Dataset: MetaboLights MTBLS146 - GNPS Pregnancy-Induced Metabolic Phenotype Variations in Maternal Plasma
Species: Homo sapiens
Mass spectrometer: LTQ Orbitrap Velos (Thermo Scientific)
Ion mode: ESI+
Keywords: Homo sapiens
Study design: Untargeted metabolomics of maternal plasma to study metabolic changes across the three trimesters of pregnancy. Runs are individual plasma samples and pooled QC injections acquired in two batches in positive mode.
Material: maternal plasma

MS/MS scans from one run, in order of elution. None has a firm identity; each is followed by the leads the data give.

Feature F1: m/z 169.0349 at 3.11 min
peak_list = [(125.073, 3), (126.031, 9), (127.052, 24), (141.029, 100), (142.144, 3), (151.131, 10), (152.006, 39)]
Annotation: Tentative composition C5H5N4O3+. A better scan would help confirm this.

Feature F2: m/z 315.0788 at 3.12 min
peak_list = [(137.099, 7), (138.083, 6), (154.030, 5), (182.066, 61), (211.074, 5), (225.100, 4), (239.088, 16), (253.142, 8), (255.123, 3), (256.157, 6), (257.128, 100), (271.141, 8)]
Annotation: Tentative composition C10H16N2NaO8+. A better scan would help confirm this. Some main peaks are unassigned, so the spectrum may be mixed.

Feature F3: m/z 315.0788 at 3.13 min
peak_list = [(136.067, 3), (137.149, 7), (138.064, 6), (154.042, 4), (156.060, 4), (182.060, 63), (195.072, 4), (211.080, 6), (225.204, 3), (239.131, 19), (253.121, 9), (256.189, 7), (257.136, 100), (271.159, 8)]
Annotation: Tentative composition C10H16N2NaO8+. A better scan would help confirm this. Some main peaks are unassigned, so the spectrum may be mixed.

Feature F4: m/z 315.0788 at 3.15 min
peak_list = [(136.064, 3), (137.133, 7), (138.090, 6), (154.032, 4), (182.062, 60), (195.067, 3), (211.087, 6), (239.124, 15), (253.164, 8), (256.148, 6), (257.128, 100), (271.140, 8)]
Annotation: Tentative composition C10H16N2NaO8+. A better scan would help confirm this. Some main peaks are unassigned, so the spectrum may be mixed.

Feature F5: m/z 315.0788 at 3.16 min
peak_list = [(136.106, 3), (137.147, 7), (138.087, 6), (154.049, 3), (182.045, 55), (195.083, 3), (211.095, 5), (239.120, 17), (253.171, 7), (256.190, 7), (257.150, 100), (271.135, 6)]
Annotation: Tentative composition C10H16N2NaO8+. A better scan would help confirm this. Some main peaks are unassigned, so the spectrum may be mixed.

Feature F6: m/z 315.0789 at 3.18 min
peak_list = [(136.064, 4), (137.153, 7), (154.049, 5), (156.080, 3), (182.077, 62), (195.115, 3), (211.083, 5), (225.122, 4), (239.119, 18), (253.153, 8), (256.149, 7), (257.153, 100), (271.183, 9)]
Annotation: Tentative composition C10H16N2NaO8+. A better scan would help confirm this. Some main peaks are unassigned, so the spectrum may be mixed.

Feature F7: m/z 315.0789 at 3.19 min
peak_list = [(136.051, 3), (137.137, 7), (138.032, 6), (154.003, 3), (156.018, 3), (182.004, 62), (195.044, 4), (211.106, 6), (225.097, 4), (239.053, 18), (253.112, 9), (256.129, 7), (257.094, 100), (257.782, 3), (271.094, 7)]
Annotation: Tentative composition C10H16N2NaO8+. A better scan would help confirm this. Some main peaks are unassigned, so the spectrum may be mixed.

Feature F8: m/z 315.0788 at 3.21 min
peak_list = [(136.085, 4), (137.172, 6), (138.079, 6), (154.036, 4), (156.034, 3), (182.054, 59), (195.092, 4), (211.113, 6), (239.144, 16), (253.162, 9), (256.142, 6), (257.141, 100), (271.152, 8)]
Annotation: The ion is C10H16N2NaO8+. A better scan would help confirm this. Some main peaks are unassigned, so the spectrum may be mixed.

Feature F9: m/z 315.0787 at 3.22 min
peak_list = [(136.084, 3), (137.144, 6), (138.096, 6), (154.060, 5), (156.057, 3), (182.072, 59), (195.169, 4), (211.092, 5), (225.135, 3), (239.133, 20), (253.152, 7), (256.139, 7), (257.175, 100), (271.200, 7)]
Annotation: Tentative composition C10H16N2NaO8+. A better scan would help confirm this. Some main peaks are unassigned, so the spectrum may be mixed.

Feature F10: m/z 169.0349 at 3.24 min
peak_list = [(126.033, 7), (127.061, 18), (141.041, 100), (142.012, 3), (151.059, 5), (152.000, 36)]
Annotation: Likely Uric acid, O=c1[nH]c(=O)c2[nH]c(O)nc2[nH]1 (C5H4N4O3, [M+H]+). Likely class: Imidazopyrimidines. A better scan would help confirm this.
Assigned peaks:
141.041: C4H5N4O2+ loss of CO
Ranked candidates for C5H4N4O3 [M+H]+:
Uric acid, O=c1[nH]c(=O)c2[nH]c(O)nc2[nH]1 0.78
2,4-dihydro-1H-pyrazolo[4,3-d]pyrimidine-3,5,7-trione, O=c1[nH]c(=O)c2[nH][nH]c(=O)c2[nH]1 0.03
not listed 0.19

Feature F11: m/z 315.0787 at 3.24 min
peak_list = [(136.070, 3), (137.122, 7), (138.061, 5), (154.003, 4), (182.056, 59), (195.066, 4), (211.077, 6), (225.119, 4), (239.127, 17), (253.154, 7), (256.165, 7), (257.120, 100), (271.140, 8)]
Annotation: Tentative composition C10H16N2NaO8+. A better scan would help confirm this. Some main peaks are unassigned, so the spectrum may be mixed.

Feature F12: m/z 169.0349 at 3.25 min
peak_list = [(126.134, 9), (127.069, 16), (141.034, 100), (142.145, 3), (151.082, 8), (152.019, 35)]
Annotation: Tentative composition C5H5N4O3+. A better scan would help confirm this. Some main peaks are unassigned, so the spectrum may be mixed.

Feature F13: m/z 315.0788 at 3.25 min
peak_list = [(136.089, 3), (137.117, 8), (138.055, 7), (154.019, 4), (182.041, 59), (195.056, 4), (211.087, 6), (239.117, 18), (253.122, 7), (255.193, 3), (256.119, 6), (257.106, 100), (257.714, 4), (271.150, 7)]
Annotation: Tentative composition C10H16N2NaO8+. A better scan would help confirm this. Some main peaks are unassigned, so the spectrum may be mixed.

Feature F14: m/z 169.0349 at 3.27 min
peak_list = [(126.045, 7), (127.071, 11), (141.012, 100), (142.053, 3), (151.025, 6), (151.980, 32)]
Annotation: Tentative composition C5H5N4O3+. A better scan would help confirm this. Some main peaks are unassigned, so the spectrum may be mixed.

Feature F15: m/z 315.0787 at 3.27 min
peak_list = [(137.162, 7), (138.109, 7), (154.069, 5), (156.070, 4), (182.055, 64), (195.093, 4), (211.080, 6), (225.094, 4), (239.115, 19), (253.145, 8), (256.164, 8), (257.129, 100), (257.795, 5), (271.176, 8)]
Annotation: Tentative composition C10H16N2NaO8+. A better scan would help confirm this. Some main peaks are unassigned, so the spectrum may be mixed.
